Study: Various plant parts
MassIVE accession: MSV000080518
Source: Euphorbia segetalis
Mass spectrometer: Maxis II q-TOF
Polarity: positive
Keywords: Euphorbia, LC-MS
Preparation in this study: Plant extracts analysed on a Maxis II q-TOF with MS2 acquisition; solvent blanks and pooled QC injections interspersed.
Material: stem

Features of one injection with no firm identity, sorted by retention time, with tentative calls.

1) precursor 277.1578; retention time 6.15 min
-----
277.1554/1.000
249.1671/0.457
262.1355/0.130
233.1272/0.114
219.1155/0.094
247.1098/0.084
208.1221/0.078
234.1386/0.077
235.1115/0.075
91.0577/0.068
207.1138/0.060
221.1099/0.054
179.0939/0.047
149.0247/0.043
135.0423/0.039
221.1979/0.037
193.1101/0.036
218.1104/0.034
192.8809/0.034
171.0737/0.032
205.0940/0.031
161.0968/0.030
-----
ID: Tentative composition C20H21O+.

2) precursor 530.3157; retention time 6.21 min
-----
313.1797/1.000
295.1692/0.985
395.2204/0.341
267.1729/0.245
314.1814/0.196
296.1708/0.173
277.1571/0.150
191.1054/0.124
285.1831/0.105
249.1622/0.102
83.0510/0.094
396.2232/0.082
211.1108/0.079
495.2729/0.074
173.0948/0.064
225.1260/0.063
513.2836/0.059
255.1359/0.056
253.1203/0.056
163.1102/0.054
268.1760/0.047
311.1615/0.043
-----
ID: Ranked ion formulas (unconfirmed): C27H48NO7S+ (score 0.63, explains 96%). If right, neutral C27H47NO7S, [M+H]+. Assuming C27H48NO7S+: fragments: 513.2836 C27H45O7S+, 495.2729 C27H43O6S+, 395.2204 C22H35O4S+, 313.1797 C17H29O3S+, 295.1692 C17H27O2S+, 285.1831 C19H25O2+, 277.1571 C20H21O+, 267.1729 C19H23O+, 255.1359 C17H19O2+, 253.1203 C17H17O2+, 249.1622 C19H21+, 225.1260 C16H17O+, 211.1108 C15H15O+, 191.1054 C12H15O2+, 173.0948 C12H13O+, 163.1102 C11H15O+.

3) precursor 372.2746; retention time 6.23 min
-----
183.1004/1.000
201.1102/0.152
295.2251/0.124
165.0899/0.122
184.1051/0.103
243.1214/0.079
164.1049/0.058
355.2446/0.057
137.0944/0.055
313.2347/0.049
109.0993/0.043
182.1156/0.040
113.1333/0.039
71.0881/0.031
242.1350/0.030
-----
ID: Ranked ion formulas (unconfirmed): C20H38NO5+ (score 0.88, explains 76%). If right, neutral C20H34O5, [M+NH4]+. Assuming C20H38NO5+: fragment formulas: 355.2446 C20H35O5+, 313.2347 C18H33O4+, 295.2251 C18H31O3+, 243.1214 C12H19O5+, 201.1102 C10H17O4+, 183.1004 C10H15O3+, 165.0899 C10H13O2+, 164.1049 C10H14NO+, 137.0944 C9H13O+, 109.0993 C8H13+.

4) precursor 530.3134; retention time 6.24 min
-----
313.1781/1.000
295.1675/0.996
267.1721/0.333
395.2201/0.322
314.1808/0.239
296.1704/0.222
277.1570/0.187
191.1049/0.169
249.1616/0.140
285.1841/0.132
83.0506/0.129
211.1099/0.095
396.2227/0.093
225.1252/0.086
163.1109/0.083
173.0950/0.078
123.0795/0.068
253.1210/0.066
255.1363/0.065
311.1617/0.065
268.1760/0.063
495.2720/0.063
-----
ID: Low-mass fragments fit 83.0506 C5H7O+.

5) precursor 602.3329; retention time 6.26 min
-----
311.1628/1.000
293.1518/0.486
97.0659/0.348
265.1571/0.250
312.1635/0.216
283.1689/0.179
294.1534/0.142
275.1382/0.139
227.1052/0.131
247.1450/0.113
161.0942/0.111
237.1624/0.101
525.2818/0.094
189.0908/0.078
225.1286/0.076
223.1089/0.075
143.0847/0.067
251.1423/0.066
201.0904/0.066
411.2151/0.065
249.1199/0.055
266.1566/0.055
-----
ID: Tentative composition C33H48NO9+. Confidence 0.51.
Assigned peaks: 97.0659 C6H9O+; 143.0847 C11H11+; 161.0942 C11H13O+; 189.0908 C12H13O2+; 201.0904 C13H13O2+; 223.1089 C16H15O+; 225.1286 C16H17O+; 227.1052 C15H15O2+; 237.1624 C18H21+; 247.1450 C19H19+; 251.1423 C18H19O+; 265.1571 C19H21O+; 283.1689 C19H23O2+; 293.1518 C20H21O2+; 311.1628 C20H23O3+; 411.2151 C25H31O5+; 525.2818 C31H41O7+ (C2H7NO2 lost)

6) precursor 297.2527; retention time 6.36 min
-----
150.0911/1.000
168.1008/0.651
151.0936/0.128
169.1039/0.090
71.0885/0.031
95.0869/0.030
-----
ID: Likely formula C17H29NO2 ([M+NH4]+, ion C17H33N2O2+). Confidence 0.76.
Assigned peaks: 150.0911 C9H12NO+; 168.1008 C9H14NO2+

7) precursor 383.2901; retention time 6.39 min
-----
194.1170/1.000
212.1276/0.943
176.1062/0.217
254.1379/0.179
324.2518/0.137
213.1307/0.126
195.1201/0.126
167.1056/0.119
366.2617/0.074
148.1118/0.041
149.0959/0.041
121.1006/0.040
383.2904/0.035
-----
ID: Tentative composition C21H39N2O4+. Confidence 0.78.
Assigned peaks: 121.1006 C9H13+; 148.1118 C10H14N+; 149.0959 C10H13O+; 167.1056 C10H15O2+; 176.1062 C11H14NO+; 194.1170 C11H16NO2+; 212.1276 C11H18NO3+; 254.1379 C13H20NO4+; 324.2518 C19H34NO3+ (C2H5NO lost); 366.2617 C21H36NO4+ (NH3 lost); 383.2904 C21H39N2O4+ (precursor)

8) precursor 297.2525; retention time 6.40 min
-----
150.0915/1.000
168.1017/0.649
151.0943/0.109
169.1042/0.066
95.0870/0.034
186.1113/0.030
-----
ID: Likely formula C17H29NO2 ([M+NH4]+, ion C17H33N2O2+). Confidence 0.76.
Assigned peaks: 150.0915 C9H12NO+; 168.1017 C9H14NO2+

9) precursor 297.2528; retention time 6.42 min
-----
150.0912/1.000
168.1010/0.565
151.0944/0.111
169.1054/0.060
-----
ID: Likely formula C17H29NO2 ([M+NH4]+, ion C17H33N2O2+). Confidence 0.76.
Assigned peaks: 150.0912 C9H12NO+; 168.1010 C9H14NO2+

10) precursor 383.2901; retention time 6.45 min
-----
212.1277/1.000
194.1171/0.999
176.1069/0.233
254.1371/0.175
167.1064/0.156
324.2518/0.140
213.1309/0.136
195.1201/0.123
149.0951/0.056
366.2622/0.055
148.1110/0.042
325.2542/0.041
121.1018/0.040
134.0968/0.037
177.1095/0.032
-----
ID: Tentative composition C21H39N2O4+. Confidence 0.78.
Assigned peaks: 121.1018 C9H13+; 148.1110 C10H14N+; 149.0951 C10H13O+; 167.1064 C10H15O2+; 176.1069 C11H14NO+; 194.1171 C11H16NO2+; 212.1277 C11H18NO3+; 254.1371 C13H20NO4+; 324.2518 C19H34NO3+ (C2H5NO lost); 366.2622 C21H36NO4+ (NH3 lost)

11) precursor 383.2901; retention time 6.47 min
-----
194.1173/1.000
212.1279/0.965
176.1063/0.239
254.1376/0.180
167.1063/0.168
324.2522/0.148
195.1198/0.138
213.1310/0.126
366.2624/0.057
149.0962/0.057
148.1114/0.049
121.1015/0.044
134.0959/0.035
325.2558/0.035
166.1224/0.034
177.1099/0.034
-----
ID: Tentative composition C21H39N2O4+. Confidence 0.78.
Assigned peaks: 121.1015 C9H13+; 148.1114 C10H14N+; 149.0962 C10H13O+; 167.1063 C10H15O2+; 176.1063 C11H14NO+; 194.1173 C11H16NO2+; 212.1279 C11H18NO3+; 254.1376 C13H20NO4+; 324.2522 C19H34NO3+ (C2H5NO lost); 366.2624 C21H36NO4+ (NH3 lost)

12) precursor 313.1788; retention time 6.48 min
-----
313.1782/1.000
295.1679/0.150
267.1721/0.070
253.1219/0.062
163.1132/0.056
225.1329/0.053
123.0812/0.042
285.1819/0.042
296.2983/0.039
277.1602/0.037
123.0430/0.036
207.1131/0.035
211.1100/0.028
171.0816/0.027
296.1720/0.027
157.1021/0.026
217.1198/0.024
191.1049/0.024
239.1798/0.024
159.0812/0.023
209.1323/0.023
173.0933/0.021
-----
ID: Ion formula C20H25O3+; adduct and structure open. This scan alone may not settle the call. Confidence 0.96.
Assigned peaks: 123.0430 C7H7O2+; 123.0812 C8H11O+; 157.1021 C12H13+; 159.0812 C11H11O+; 163.1132 C11H15O+; 171.0816 C12H11O+; 191.1049 C12H15O2+; 209.1323 C16H17+; 211.1100 C15H15O+; 217.1198 C14H17O2+ (C6H8O lost); 239.1798 C18H23+ (C2H2O3 lost); 253.1219 C17H17O2+ (C3H8O lost); 267.1721 C19H23O+ (CH2O2 lost); 277.1602 C20H21O+ (2 H2O lost); 285.1819 C19H25O2+ (CO lost); 295.1679 C20H23O2+ (H2O lost); 313.1782 C20H25O3+ (precursor)

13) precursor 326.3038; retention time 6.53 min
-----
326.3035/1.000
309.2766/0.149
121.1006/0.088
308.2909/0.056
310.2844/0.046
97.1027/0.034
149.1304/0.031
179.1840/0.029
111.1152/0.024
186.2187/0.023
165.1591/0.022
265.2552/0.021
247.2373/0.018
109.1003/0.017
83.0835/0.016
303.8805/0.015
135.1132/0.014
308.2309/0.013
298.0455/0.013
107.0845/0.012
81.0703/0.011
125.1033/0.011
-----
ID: Ion formula C20H40NO2+; adduct and structure open. Confidence 0.99.
Assigned peaks: 81.0703 C6H9+; 83.0835 C6H11+; 97.1027 C7H13+; 107.0845 C8H11+; 109.1003 C8H13+; 111.1152 C8H15+; 121.1006 C9H13+; 149.1304 C11H17+; 265.2552 C18H33O+ (C2H7NO lost); 308.2909 C20H38NO+ (H2O lost); 309.2766 C20H37O2+ (NH3 lost); 326.3035 C20H40NO2+ (precursor)

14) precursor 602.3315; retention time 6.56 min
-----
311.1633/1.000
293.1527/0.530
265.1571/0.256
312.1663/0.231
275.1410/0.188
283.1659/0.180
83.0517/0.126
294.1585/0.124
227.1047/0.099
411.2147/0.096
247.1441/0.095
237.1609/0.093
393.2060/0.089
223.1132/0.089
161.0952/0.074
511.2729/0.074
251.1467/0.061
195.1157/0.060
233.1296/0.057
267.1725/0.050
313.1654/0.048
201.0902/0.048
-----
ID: Tentative composition C33H48NO9+. Confidence 0.84.
Assigned peaks: 161.0952 C11H13O+; 195.1157 C15H15+; 201.0902 C13H13O2+; 223.1132 C16H15O+; 227.1047 C15H15O2+; 233.1296 C18H17+; 237.1609 C18H21+; 251.1467 C11H23O6+; 265.1571 C19H21O+; 267.1725 C19H23O+; 275.1410 C20H19O+; 283.1659 C19H23O2+; 293.1527 C20H21O2+; 311.1633 C20H23O3+; 393.2060 C25H29O4+; 411.2147 C25H31O5+; 511.2729 C30H39O7+ (C3H9NO2 lost)

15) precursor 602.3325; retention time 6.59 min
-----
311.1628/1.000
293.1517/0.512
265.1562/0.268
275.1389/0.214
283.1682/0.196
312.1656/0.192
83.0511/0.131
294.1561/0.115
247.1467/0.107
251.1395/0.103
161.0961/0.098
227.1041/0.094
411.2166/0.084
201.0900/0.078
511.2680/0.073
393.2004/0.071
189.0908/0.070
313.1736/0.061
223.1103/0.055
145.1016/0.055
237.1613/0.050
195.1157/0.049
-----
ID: Tentative composition C33H48NO9+. Confidence 0.84.
Assigned peaks: 145.1016 C11H13+; 161.0961 C11H13O+; 189.0908 C12H13O2+; 195.1157 C15H15+; 201.0900 C13H13O2+; 223.1103 C16H15O+; 227.1041 C15H15O2+; 237.1613 C18H21+; 247.1467 C19H19+; 265.1562 C19H21O+; 283.1682 C19H23O2+; 293.1517 C20H21O2+; 311.1628 C20H23O3+; 411.2166 C25H31O5+; 511.2680 C30H39O7+ (C3H9NO2 lost)
